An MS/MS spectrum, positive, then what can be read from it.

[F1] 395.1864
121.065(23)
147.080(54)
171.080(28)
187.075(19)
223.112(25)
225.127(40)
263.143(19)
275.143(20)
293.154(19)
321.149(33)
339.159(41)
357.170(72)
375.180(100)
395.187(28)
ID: Tentatively Triamcinolone, CC12C=CC(=O)C=C1CCC1C3CC(O)C(O)(C(=O)CO)C3(C)CC(O)C12F (C21H27FO6, [M+H]+). Class: Steroids and steroid derivatives. Estimated probability 0.54.
Ranked candidates for C21H27FO6 [M+H]+: Triamcinolone, CC12C=CC(=O)C=C1CCC1C3CC(O)C(O)(C(=O)CO)C3(C)CC(O)C12F, p=54%; CC12C=CC(=O)C=C1C(F)CC1C2C(O)CC2(C)C1CC(O)C2(O)C(=O)CO, p=4%; CC12CC(O)C3(F)C(CCC4=CC(=O)C=CC43C)C1CC(O)C(O)(CO)C2=O, p=4%; none of these, p=38%
Peak formulas, by exact mass: m/z 121.065 C8H9O+; m/z 147.080 C10H11O+; m/z 171.080 C12H11O+; m/z 187.075 C12H11O2+; m/z 225.127 C16H17O+; m/z 263.143 C19H19O+; m/z 275.143 C20H19O+; m/z 293.154 C20H21O2+; m/z 321.149 C21H21O3+; m/z 339.159 C21H23O4+; m/z 357.170 C21H25O5+; m/z 375.180 C21H27O6+; m/z 395.187 C21H28FO6+ precursor
